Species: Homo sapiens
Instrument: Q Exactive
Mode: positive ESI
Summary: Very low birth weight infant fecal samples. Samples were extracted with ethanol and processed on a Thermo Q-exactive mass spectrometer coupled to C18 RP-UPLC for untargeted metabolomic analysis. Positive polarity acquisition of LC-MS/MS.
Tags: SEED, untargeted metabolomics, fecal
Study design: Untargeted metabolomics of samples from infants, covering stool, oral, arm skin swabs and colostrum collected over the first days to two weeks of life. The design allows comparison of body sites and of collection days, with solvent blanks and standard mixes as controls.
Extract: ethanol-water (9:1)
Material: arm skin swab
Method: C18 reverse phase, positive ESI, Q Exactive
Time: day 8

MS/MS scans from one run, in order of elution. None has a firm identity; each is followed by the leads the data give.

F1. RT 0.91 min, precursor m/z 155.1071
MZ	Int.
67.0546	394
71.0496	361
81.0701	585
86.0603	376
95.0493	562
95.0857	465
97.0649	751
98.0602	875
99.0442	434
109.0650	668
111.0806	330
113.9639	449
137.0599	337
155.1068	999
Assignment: Likely formula C9H14O2 ([M+H]+, ion C9H15O2+). (p = 0.94).
Assigned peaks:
  67.0546 C5H7+ loss of C4H8O2
  71.0496 C4H7O+ loss of C5H8O
  81.0701 C6H9+ loss of C3H6O2
  95.0493 C6H7O+ loss of C3H8O
  95.0857 C7H11+ loss of C2H4O2
  97.0649 C6H9O+ loss of C3H6O
  99.0442 C5H7O2+ loss of C4H8
  109.0650 C7H9O+ loss of C2H6O
  111.0806 C7H11O+ loss of C2H4O
  155.1068 C9H15O2+ (precursor)

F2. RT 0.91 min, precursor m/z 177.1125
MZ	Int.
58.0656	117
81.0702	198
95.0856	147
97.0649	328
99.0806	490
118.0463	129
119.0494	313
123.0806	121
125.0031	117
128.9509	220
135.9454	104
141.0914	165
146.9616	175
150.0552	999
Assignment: Likely formula C8H16O4 ([M+H]+, ion C8H17O4+). Much of the strong signal is not assigned to this ion.

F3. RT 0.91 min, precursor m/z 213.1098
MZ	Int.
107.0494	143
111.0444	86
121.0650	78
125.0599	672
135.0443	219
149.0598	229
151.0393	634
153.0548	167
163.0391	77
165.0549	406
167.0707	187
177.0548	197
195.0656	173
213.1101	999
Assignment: Best ion formula, uncertain: C9H18NaO4+. The call may need more than this one scan. Much of the strong signal is not assigned to this ion.

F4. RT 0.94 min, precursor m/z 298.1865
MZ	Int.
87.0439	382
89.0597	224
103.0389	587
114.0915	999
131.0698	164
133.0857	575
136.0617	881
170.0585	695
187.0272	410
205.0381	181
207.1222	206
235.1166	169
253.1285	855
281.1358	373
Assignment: Best ion formula, uncertain: C12H28NO7+. (p = 0.81).
Assigned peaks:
  87.0439 C4H7O2+
  89.0597 C4H9O2+
  103.0389 C4H7O3+
  131.0698 C6H11O3+
  133.0857 C6H13O3+
  207.1222 C9H19O5+ loss of C3H9NO2
  235.1166 C10H19O6+ loss of C2H9NO
  253.1285 C10H21O7+ loss of C2H7N

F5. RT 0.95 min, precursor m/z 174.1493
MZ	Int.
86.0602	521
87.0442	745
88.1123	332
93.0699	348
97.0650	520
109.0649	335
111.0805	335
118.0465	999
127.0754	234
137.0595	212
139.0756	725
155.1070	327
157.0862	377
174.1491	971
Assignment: Likely formula C9H19NO2 ([M+H]+, ion C9H20NO2+).

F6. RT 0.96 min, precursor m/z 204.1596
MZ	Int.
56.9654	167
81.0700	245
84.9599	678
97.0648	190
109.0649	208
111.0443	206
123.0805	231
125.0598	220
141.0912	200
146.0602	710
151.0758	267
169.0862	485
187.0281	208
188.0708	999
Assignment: Likely formula C10H18O3 ([M+NH4]+, ion C10H22NO3+). Much of the strong signal is not assigned to this ion.

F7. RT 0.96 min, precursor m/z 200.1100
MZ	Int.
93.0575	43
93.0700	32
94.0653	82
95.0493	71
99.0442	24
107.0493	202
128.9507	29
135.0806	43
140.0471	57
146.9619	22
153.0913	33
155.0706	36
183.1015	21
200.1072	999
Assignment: Likely formula C13H13NO ([M+H]+, ion C13H14NO+). (p = 0.74).
Assigned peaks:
  93.0575 C6H7N+•
  93.0700 C7H9+
  94.0653 C6H8N+
  95.0493 C6H7O+
  107.0493 C7H7O+ loss of C6H7N
  135.0806 C9H11O+ loss of C4H3N
  200.1072 C13H14NO+ (precursor)

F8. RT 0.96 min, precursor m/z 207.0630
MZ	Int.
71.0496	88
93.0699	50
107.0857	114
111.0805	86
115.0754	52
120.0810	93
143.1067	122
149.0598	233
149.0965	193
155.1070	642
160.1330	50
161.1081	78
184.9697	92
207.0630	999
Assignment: By mass alone: 107.0857 C8H11+, 93.0699 C7H9+, 71.0496 C4H7O+.

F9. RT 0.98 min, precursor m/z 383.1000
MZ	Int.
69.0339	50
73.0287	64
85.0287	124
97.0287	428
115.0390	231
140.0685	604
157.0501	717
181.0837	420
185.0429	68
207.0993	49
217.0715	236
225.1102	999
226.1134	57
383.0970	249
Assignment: By mass alone: 115.0390 C5H7O3+, 85.0287 C4H5O2+, 73.0287 C3H5O2+.

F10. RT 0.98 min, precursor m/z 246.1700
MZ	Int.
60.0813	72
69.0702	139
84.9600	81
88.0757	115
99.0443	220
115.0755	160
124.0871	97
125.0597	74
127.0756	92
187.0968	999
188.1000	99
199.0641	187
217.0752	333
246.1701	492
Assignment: Likely formula C12H24NO4 ([M]+, ion C12H24NO4+). (p = 0.77).
Assigned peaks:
  60.0813 C3H10N+
  69.0702 C5H9+
  88.0757 C4H10NO+
  99.0443 C5H7O2+
  115.0755 C6H11O2+
  125.0597 C7H9O2+
  127.0756 C7H11O2+
  187.0968 C9H15O4+ loss of C3H9N
  246.1701 C12H24NO4+ (precursor)
Ranked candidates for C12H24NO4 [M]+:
  2-(6-carboxyhexanoyloxy)ethyl-trimethylazanium, C[N+](C)(C)CCOC(=O)CCCCCC(=O)O (in silico): 12%
  other: 88%

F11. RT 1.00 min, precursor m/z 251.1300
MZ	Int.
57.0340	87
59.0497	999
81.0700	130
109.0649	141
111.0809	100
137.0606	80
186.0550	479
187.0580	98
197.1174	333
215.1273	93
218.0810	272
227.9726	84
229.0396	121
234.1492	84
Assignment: By mass alone: 111.0809 C7H11O+, 81.0700 C6H9+, 59.0497 C3H7O+, 57.0340 C3H5O+.

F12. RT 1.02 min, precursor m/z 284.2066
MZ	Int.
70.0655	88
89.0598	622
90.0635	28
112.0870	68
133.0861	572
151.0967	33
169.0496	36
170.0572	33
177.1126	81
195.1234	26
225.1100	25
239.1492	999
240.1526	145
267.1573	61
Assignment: [M+NH4]+ of C12H26O6; best candidate, uncertain: 3,6,9,12,15-Pentaoxaheptadecan-1-ol, CCOCCOCCOCCOCCOCCO. Class: Organooxygen compounds. (p = 0.53).
Assigned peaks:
  89.0598 C4H9O2+
  133.0861 C6H13O3+
  239.1492 C10H23O6+ loss of C2H7N
Ranked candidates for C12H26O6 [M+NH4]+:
  3,6,9,12,15-Pentaoxaheptadecan-1-ol, CCOCCOCCOCCOCCOCCO: 53%
  other: 47%

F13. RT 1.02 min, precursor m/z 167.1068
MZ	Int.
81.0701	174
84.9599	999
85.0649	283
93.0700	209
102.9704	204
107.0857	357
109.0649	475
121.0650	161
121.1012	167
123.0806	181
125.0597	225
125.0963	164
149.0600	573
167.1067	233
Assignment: Likely formula C10H14O2 ([M+H]+, ion C10H15O2+). (p = 0.82).
Assigned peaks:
  81.0701 C6H9+ loss of C4H6O2
  85.0649 C5H9O+ loss of C5H6O
  93.0700 C7H9+ loss of C3H6O2
  107.0857 C8H11+ loss of C2H4O2
  109.0649 C7H9O+ loss of C3H6O
  121.0650 C8H9O+ loss of C2H6O
  121.1012 C9H13+ loss of CH2O2
  125.0597 C7H9O2+ loss of C3H6
  125.0963 C8H13O+ loss of C2H2O
  167.1067 C10H15O2+ (precursor)

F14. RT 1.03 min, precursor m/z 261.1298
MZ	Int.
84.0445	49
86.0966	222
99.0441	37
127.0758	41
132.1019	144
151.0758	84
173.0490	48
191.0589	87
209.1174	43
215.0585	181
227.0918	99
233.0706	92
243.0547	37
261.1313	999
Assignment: Unknown.

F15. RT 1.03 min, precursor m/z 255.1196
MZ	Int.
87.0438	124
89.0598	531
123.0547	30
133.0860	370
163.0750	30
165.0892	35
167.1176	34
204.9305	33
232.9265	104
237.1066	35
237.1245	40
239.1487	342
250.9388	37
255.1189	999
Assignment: Best ion formula, uncertain: C11H20NaO5+. A better scan would help confirm this. (p = 0.70).
Assigned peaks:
  87.0438 C4H7O2+
  89.0598 C4H9O2+
  133.0860 C6H13O3+
  163.0750 C10H11O2+ loss of CH9NaO3
  165.0892 C8H14NaO2+ loss of C3H6O3
  255.1189 C11H20NaO5+ (precursor)
